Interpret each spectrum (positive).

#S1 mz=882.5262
**VS (above 60% of base peak)** 155.0705 [C8H11O3+]
**S (25-60%)** 865.4077, 217.1070 [C10H17O5+], 173.0814 [C8H13O4+]
**M (5-25%)** 111.0439 [C6H7O2+], 866.4072, 156.0731, 867.4115, 389.1811, 127.0752 [C7H11O2+], 452.1770 [C18H30NO12+]
**W (below 5%)** 261.1307 [C12H21O6+], 218.1128, 433.2067 [C20H33O10+], 199.0961, 157.0735, 149.0907, 174.0813, 452.6843, 455.1867, 843.3597, 671.2846, 345.1534, 182.0544, 175.0751, 415.1941, 741.3305, 221.0823, 137.0613, 390.1862, 601.2510, 799.3259, 822.3782, 247.0927, 309.1359, 251.0996
Identity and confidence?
Ion formula probably C46H76NO15+. Confidence 0.51. Retention 5.3 min.

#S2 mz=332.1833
**VS (above 60% of base peak)** 149.0592 [C9H9O2+]
**S (25-60%)** 105.0331 [C7H5O+]
**M (5-25%)** 150.0621, 106.0372
**W (below 5%)** 329.1448, 303.1756, 201.0731, 288.1643, 219.1366, 295.0602, 129.0449, 151.0692, 132.0802, 211.0940, 317.1996, 130.0565, 209.1077
Which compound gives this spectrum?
Ion formula probably C19H26NO4+. A better scan would help confirm this. Confidence 0.71. Retention 0.9 min.

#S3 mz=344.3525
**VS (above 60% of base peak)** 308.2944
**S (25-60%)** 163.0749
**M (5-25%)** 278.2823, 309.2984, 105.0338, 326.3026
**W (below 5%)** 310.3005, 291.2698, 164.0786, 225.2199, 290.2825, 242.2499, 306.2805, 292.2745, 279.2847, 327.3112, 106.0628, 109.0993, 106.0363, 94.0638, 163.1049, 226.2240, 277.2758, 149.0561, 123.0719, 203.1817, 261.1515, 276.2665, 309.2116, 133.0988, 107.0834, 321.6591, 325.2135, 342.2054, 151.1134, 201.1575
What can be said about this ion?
Ion formula probably C21H46NO2+. A better scan would help confirm this. Much of the strong signal is not assigned to this ion. Retention 5.3 min.

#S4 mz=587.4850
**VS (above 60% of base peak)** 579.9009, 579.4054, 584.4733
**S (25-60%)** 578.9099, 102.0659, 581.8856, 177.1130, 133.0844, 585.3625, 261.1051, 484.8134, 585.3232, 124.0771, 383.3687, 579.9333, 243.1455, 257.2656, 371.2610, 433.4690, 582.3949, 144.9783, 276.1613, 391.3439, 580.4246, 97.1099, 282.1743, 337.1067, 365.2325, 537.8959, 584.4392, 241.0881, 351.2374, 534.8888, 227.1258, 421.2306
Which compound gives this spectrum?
Ion formula probably C34H67O7+. A better scan would help confirm this. Retention 7.1 min.

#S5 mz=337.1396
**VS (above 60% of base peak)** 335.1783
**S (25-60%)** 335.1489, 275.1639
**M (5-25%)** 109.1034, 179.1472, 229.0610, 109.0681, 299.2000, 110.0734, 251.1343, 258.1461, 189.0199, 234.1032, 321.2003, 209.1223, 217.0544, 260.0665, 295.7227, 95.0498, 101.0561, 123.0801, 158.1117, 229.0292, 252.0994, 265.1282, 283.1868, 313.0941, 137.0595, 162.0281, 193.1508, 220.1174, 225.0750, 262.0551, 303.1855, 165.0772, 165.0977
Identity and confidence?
Ion formula probably C19H22NaO4+. This ion alone may not settle the call. Retention 3.5 min.

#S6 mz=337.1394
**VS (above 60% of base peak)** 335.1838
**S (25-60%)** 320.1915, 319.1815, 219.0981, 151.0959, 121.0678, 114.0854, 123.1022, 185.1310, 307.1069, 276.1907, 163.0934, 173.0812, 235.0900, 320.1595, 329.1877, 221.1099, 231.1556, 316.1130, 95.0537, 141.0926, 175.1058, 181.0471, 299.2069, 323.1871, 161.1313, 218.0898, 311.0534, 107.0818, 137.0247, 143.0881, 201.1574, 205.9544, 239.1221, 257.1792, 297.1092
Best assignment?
Ion formula probably C19H22NaO4+. This ion alone may not settle the call. Retention 4.4 min.

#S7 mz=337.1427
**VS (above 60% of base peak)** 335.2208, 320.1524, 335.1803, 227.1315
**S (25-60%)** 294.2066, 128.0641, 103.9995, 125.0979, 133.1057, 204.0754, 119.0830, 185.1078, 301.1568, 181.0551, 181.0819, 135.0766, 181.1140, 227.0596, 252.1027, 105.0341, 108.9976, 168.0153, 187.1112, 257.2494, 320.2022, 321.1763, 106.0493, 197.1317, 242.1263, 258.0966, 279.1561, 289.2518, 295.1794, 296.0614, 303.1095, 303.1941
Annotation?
Ion formula probably C19H22NaO4+. This ion alone may not settle the call. Retention 4.3 min.

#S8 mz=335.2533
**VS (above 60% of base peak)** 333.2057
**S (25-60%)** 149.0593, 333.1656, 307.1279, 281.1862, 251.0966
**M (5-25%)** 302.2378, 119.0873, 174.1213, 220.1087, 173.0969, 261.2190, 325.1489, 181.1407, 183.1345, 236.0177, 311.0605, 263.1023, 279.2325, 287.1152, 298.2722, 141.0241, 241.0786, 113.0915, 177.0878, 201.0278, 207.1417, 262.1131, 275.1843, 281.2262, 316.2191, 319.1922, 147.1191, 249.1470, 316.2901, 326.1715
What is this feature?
Ion formula probably C19H36NaO3+. This ion alone may not settle the call. Much of the strong signal is not assigned to this ion. Retention 4.8 min.

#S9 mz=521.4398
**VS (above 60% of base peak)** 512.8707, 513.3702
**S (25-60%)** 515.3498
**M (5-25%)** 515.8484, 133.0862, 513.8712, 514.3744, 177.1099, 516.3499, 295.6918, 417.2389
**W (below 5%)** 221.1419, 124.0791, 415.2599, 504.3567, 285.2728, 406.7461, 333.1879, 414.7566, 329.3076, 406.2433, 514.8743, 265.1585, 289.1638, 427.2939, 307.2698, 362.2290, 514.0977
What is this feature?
Ion formula probably C29H61O7+. Retention 7.1 min.

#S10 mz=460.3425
**VS (above 60% of base peak)** 363.3110
**M (5-25%)** 364.3143, 195.1217, 213.2166, 457.2881, 107.0756, 415.1416, 127.0760 [C7H11O2+], 163.1085, 156.1006 [C8H14NO2+], 261.1227, 337.1794, 352.1507, 124.0792, 237.0758, 380.3369, 437.8054, 114.1321, 121.0679, 346.2911 [C19H40NO4+]
**W (below 5%)** 153.0871, 177.1156, 369.1498, 442.2515, 201.1390, 223.1309 [C13H19O3+], 251.0935, 365.3162, 109.0620, 130.0723, 148.0467, 148.1265, 214.1351, 225.1760, 239.1376, 245.2239 [C18H29+]
Best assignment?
Ion formula probably C28H46NO4+. Confidence 0.58. Retention 6.3 min.

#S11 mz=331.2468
**VS (above 60% of base peak)** 171.1016 [C9H15O3+], 149.0596 [C9H9O2+], 189.1111 [C9H17O4+]
**S (25-60%)** 125.0958 [C8H13O+], 105.0324 [C7H5O+]
**M (5-25%)** 172.1025, 143.1069 [C8H15O2+], 190.1158, 150.0618, 295.2281 [C18H31O3+ (2 H2O lost)], 295.1866, 313.2057, 107.0826, 153.0896 [C9H13O2+], 105.0702 [C8H9+], 296.1950, 135.0795 [C9H11O+], 139.1109 [C9H15O+], 314.2053, 157.1246, 177.1632 [C13H21+]
**W (below 5%)** 279.1836, 293.2083, 97.0990 [C7H13+], 279.2310, 133.0347, 166.0931, 141.0919, 211.1025, 108.0903, 193.1206, 209.0880, 173.1071, 198.1234, 200.0564, 259.1729
What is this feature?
Tentatively 9-(9-hydroxynonoxy)-9-oxononanoic acid, O=C(O)CCCCCCCC(=O)OCCCCCCCCCO (C18H34O5, [M+H]+). Confidence 0.61. Retention 4.7 min.
Ranked candidates for C18H34O5 [M+H]+: 61% 9-(9-hydroxynonoxy)-9-oxononanoic acid, O=C(O)CCCCCCCC(=O)OCCCCCCCCCO; 39% none of these

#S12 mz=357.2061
**VS (above 60% of base peak)** 163.0753 [C10H11O2+]
**S (25-60%)** 105.0331 [C7H5O+], 177.0905 [C11H13O2+]
**M (5-25%)** 119.0494 [C8H7O+], 91.0530 [C7H7+], 178.0930, 355.2793, 337.2672, 123.1199, 317.1853, 223.0716, 249.0405, 339.3481
**W (below 5%)** 120.0512, 105.0709 [C8H9+], 196.1414, 113.0768, 137.1295, 185.0392, 95.0887, 106.0474, 185.1191, 214.1148, 237.2198, 270.2456, 337.1431, 191.1088, 235.1359, 267.2631, 282.0072, 313.2492, 295.1946, 179.1420
What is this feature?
Ion C22H29O4+, likely [M+H]+ of C22H28O4; structure open. Confidence 0.72. Retention 6.4 min.

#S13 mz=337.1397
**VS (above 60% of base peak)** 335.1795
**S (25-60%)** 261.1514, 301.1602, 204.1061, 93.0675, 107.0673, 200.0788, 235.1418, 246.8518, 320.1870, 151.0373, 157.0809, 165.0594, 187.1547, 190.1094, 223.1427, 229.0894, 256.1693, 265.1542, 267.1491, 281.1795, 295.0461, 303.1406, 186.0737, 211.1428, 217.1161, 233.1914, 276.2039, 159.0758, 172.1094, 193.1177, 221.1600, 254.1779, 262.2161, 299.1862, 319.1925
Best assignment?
Ion formula probably C19H22NaO4+. This ion alone may not settle the call. Retention 4.4 min.

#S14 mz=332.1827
**VS (above 60% of base peak)** 149.0586 [C9H9O2+]
**S (25-60%)** 105.0338 [C7H5O+]
**M (5-25%)** 150.0622, 106.0374
**W (below 5%)** 305.1243, 110.1027, 111.0394, 104.0685, 328.9499, 256.0423, 258.0986, 174.0899, 297.1266, 297.2295, 143.0883, 148.8802, 191.1116, 225.0628, 242.1481, 256.1537, 197.1117, 214.1527, 314.2037, 127.1097, 295.1934
Identity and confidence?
Ion formula probably C19H26NO4+. A better scan would help confirm this. Confidence 0.70. Retention 0.9 min.

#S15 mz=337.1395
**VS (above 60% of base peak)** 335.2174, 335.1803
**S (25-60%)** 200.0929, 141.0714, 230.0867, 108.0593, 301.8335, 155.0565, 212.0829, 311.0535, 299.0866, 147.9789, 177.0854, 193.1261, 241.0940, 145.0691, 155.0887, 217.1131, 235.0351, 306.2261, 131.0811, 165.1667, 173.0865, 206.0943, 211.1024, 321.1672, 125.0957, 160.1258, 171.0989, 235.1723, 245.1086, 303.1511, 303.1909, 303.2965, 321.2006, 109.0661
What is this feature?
Ion formula probably C19H22NaO4+. This ion alone may not settle the call. Retention 4.2 min.

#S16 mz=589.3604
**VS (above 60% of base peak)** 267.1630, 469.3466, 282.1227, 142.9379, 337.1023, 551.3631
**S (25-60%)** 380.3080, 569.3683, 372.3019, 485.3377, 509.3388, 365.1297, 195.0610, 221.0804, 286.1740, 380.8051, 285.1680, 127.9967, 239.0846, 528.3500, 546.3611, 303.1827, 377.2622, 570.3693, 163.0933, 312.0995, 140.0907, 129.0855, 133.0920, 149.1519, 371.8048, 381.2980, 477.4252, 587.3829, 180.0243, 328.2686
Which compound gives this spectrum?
Ion formula probably C27H57O11S+. This ion alone may not settle the call. Retention 7.0 min.

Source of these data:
Sample origin: Homo sapiens
MS platform: maXis
Preparation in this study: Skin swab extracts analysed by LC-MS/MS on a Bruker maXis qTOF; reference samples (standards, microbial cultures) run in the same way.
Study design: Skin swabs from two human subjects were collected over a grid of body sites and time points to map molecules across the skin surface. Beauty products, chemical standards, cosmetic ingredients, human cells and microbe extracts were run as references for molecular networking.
Material: skin swab
Data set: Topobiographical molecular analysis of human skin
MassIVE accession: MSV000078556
